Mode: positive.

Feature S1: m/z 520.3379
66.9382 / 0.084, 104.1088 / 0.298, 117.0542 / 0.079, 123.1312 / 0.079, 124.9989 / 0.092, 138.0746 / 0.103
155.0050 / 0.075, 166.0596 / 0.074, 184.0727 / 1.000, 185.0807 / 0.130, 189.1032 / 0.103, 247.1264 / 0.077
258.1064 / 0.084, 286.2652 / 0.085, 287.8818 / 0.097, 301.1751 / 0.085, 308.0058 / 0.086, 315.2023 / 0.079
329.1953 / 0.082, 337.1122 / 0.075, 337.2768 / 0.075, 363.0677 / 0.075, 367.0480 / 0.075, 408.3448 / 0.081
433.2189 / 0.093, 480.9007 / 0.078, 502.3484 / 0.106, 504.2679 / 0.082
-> Tentatively the lipid LPC 18:2 (C26H50NO7P, [M+H]+). (p = 0.64). Retention 340 s.
Annotated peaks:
- 117.0542 = C5H9O3+
- 124.9989 = C2H6O4P+
- 184.0727 = C5H15NO4P+
- 185.0807 = C9H13O4+
- 301.1751 = C12H30O6P+
- 408.3448 = C25H46NO3+

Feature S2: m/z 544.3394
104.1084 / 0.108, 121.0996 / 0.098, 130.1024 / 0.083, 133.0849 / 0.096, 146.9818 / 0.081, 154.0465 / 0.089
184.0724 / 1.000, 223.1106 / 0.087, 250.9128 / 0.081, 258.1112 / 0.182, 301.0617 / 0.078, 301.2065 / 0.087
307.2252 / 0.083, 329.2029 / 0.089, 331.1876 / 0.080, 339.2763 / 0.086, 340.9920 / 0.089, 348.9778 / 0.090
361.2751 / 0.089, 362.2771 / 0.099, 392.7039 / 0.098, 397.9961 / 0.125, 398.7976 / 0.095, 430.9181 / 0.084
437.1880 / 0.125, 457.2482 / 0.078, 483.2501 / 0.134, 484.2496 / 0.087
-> Tentatively the lipid LPC 20:4 (C28H50NO7P, [M+H]+). (p = 0.57). Retention 349 s.
Annotated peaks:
- 184.0724 = C5H15NO4P+
- 223.1106 = C16H15O+
- 307.2252 = C19H31O3+
- 331.1876 = C13H32O7P+
- 361.2751 = C23H37O3+

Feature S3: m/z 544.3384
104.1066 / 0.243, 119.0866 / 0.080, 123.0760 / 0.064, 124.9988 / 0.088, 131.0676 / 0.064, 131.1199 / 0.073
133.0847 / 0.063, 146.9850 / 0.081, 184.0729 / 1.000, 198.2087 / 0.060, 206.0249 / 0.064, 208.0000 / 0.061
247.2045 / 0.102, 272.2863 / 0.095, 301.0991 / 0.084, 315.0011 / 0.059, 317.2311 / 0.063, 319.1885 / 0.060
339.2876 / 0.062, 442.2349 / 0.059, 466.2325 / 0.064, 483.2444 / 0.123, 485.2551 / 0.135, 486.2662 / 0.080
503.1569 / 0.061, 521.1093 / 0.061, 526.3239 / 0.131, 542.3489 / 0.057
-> Tentatively the lipid LPC 20:4 (C28H50NO7P, [M+H]+). (p = 0.58). Retention 364 s.
Annotated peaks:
- 104.1066 = C5H14NO+
- 124.9988 = C2H6O4P+
- 146.9850 = C4H4O4P+
- 184.0729 = C5H15NO4P+
- 208.0000 = C5H7NO6P+
- 247.2045 = C17H27O+
- 319.1885 = C19H27O4+
- 339.2876 = C21H39O3+
- 442.2349 = C22H37NO6P+

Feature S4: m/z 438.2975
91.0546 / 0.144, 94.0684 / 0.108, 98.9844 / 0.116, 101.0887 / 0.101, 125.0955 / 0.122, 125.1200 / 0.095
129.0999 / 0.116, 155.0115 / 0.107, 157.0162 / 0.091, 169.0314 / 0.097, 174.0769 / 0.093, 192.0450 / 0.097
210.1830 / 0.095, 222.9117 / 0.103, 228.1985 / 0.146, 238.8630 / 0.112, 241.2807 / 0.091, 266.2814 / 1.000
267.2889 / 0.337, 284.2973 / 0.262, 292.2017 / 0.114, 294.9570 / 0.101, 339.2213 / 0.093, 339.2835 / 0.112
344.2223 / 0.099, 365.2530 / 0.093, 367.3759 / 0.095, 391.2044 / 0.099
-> Best ion formula, uncertain: C21H45NO6P+. This scan alone may not settle the call. Retention 375 s.

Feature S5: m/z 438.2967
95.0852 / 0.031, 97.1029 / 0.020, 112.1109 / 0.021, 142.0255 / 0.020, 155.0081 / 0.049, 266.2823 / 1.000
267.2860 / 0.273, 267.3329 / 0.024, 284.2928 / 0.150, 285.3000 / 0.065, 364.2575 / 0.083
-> Likely formula C21H44NO6P ([M+H]+, ion C21H45NO6P+). This scan alone may not settle the call. (p = 0.81). Retention 383 s.
Annotated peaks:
- 266.2823 = C18H36N+
- 284.2928 = C18H38NO+

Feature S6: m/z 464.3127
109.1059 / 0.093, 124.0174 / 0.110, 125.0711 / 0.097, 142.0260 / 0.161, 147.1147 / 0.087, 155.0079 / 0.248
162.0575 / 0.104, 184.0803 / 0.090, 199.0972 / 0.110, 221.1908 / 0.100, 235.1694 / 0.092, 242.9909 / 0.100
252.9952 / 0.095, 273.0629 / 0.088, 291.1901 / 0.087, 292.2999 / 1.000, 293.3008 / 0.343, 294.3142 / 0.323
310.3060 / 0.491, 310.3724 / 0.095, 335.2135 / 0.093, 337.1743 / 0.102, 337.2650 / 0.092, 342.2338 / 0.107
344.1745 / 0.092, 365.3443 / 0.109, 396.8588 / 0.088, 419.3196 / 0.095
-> Tentatively the lipid LPE O-18:2 (C23H46NO6P, [M+H]+). Retention 391 s.

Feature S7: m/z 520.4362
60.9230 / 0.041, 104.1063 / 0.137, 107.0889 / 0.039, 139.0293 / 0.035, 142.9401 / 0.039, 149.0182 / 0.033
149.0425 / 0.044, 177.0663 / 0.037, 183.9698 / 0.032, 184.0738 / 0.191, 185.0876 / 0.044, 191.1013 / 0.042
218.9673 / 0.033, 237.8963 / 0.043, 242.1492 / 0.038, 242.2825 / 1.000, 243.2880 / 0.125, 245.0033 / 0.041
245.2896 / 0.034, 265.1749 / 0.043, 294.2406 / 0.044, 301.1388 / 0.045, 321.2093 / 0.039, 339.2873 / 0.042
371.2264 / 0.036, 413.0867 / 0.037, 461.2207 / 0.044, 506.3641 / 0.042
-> Best ion formula, uncertain: C32H58NO4+. (p = 0.54). Retention 398 s.
Annotated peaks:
- 104.1063 = C5H14NO+
- 184.0738 = C9H12O4+•
- 242.2825 = C16H36N+
- 294.2406 = C18H32NO2+
- 339.2873 = C21H39O3+

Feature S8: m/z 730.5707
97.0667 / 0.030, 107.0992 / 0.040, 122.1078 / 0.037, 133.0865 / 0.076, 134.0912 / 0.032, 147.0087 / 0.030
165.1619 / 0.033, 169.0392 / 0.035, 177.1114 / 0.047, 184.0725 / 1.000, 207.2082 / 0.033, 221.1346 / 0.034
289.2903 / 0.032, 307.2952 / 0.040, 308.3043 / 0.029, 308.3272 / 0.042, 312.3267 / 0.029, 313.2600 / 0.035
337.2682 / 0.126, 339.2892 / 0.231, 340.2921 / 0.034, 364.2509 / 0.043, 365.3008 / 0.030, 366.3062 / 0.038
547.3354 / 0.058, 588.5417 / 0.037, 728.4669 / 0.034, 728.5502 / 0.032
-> Best ion formula, uncertain: C41H81NO7P+. This scan alone may not settle the call. (p = 0.63). Retention 400 s.
Annotated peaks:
- 184.0725 = C5H15NO4P+
- 339.2892 = C21H39O3+

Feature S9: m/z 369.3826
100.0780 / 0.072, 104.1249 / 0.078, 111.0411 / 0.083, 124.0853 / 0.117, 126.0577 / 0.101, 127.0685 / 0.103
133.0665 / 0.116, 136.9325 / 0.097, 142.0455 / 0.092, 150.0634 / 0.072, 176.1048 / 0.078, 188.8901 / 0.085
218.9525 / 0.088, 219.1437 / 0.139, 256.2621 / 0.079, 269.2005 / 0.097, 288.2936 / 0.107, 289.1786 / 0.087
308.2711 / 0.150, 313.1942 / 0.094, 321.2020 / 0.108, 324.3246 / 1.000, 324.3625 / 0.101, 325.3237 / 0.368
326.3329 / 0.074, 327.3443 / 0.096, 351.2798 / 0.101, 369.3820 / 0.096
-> Best ion formula, uncertain: C23H49N2O+. Retention 425 s.

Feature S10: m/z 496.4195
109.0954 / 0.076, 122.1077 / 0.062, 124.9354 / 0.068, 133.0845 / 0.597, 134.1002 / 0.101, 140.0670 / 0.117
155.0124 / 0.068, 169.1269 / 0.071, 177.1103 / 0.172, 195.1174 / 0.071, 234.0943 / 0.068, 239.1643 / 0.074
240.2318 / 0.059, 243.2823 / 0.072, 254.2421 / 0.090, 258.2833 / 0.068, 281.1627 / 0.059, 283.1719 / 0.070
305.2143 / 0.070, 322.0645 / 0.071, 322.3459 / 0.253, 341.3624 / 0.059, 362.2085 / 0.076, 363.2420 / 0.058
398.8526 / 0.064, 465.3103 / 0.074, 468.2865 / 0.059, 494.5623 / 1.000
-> Best ion formula, uncertain: C26H58NO7+. Retention 454 s.

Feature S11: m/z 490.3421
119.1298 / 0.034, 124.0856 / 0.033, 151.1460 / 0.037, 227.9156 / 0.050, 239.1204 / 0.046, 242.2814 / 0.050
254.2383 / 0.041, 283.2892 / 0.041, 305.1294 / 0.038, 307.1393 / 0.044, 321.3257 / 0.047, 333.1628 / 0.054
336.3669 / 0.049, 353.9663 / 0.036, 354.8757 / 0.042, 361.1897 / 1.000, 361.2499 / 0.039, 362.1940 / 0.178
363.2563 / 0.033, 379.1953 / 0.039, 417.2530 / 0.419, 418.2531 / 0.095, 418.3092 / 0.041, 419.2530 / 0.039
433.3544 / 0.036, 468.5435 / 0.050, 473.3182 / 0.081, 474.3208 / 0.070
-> Candidate ion formulas, none certain: C31H44N3O2+ (44% of fragment height). Retention 522 s.

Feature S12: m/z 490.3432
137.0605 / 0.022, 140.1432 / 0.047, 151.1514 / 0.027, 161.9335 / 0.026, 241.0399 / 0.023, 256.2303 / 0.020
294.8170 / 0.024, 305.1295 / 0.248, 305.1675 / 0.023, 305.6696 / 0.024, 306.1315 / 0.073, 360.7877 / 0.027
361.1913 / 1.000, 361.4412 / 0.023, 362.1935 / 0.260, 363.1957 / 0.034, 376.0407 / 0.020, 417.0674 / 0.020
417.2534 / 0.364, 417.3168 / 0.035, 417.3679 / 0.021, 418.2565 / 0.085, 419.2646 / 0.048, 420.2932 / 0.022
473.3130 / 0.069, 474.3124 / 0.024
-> Ion formula C31H44N3O2+; adduct and structure open. This scan alone may not settle the call. (p = 0.93). Retention 539 s.
Annotated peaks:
- 140.1432 = C9H18N+
- 305.1295 = C19H17N2O2+
- 361.1913 = C23H25N2O2+
- 417.2534 = C27H33N2O2+ loss of C4H11N
- 473.3130 = C31H41N2O2+ loss of NH3

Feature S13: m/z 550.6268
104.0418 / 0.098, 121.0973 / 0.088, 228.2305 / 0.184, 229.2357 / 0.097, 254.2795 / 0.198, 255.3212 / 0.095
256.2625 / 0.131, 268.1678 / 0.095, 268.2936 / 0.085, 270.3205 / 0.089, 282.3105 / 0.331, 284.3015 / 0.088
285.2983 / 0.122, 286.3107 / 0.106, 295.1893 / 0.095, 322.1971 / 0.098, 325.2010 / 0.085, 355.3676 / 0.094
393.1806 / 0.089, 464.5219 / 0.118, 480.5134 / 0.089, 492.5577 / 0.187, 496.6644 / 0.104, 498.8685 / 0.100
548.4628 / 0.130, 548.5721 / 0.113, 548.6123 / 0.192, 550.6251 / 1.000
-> Best ion formula, uncertain: C38H80N+. This scan alone may not settle the call. Some main peaks are unassigned, so the spectrum may be mixed. Retention 590 s.

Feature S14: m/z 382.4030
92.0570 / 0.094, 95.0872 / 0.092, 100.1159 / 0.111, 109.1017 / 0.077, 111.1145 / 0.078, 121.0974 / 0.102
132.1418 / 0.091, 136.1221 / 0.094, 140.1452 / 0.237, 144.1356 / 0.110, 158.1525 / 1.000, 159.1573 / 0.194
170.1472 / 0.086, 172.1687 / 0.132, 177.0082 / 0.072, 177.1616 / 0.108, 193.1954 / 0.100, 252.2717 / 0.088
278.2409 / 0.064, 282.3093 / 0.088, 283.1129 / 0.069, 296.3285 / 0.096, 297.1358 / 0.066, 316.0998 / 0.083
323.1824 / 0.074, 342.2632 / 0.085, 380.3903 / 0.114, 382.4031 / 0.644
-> Best ion formula, uncertain: C25H52NO+. This scan alone may not settle the call. Retention 615 s.

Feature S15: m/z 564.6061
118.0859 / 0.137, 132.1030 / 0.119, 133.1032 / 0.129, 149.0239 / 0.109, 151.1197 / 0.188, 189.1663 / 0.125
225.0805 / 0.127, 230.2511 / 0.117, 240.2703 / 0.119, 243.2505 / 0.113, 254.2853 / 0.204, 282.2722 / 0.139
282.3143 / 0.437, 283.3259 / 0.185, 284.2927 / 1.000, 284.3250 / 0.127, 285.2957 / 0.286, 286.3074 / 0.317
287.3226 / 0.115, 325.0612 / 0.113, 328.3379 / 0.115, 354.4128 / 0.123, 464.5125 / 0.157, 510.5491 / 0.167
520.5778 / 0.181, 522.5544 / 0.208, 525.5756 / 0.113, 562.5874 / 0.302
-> Best ion formula, uncertain: C38H78NO+. Some main peaks are unassigned, so the spectrum may be mixed. Retention 626 s.

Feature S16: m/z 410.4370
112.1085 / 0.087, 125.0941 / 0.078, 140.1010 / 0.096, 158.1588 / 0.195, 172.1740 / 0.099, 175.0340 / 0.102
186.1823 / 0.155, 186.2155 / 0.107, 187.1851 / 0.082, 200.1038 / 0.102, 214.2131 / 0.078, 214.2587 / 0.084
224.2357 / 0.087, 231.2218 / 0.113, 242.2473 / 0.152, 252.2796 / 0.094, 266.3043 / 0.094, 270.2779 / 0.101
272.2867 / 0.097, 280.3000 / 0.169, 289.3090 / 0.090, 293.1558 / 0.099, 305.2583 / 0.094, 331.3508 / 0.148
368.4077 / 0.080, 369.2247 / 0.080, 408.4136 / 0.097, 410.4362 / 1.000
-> Best ion formula, uncertain: C27H56NO+. This scan alone may not settle the call. Retention 633 s.

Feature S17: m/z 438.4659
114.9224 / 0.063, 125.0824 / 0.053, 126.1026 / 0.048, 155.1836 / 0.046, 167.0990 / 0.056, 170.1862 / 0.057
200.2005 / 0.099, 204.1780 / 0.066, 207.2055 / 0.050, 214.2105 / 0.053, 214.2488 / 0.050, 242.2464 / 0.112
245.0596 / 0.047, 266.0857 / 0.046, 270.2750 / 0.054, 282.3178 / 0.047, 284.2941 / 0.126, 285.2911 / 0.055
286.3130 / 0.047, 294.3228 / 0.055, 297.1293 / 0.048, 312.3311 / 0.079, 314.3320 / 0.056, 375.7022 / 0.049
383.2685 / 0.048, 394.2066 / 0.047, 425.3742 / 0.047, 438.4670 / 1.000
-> Best ion formula, uncertain: C29H60NO+. Retention 676 s.

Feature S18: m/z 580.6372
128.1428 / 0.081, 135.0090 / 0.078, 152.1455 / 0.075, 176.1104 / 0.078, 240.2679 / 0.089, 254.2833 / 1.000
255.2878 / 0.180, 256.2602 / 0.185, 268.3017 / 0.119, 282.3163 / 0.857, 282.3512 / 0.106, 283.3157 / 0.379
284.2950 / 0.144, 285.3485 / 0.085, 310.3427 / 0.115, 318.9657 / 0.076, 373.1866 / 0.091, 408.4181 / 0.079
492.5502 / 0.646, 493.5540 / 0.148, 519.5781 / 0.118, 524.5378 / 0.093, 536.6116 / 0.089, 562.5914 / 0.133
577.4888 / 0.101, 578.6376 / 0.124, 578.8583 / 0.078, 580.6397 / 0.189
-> Best ion formula, uncertain: C39H82NO+. This scan alone may not settle the call. (p = 0.87). Retention 676 s.
Structure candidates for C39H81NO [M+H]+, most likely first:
- N-hexadecyl-N-pentoxyoctadecan-1-amine, CCCCCCCCCCCCCCCCCCN(CCCCCCCCCCCCCCCC)OCCCCC (0.07)
- N-octadecyl-N-propoxyoctadecan-1-amine, CCCCCCCCCCCCCCCCCCN(CCCCCCCCCCCCCCCCCC)OCCC (0.03)
- not listed (0.90)
Annotated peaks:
- 128.1428 = C8H18N+
- 240.2679 = C16H34N+
- 254.2833 = C17H36N+
- 282.3163 = C19H40N+
- 284.2950 = C18H38NO+
- 492.5502 = C34H70N+ loss of C5H12O
- 536.6116 = C37H78N+ loss of C2H4O
- 580.6397 = C39H82NO+ (precursor)

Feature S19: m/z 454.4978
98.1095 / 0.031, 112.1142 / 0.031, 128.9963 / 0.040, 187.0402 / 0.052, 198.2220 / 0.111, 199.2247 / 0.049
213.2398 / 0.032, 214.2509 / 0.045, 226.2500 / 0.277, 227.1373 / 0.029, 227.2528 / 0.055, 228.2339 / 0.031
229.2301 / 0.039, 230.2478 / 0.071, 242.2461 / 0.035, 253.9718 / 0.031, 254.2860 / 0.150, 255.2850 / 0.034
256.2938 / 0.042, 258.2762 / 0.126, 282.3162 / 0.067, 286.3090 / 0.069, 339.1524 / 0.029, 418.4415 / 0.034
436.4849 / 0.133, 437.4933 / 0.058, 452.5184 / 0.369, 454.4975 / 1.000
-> Ion formula C30H64NO+; adduct and structure open. This scan alone may not settle the call. Retention 681 s.

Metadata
Source given for the study: Pseudomonas aeruginosa group
MS platform: maXis
Material: sputum (uncultured)
Dataset: WinCF pH Experiments
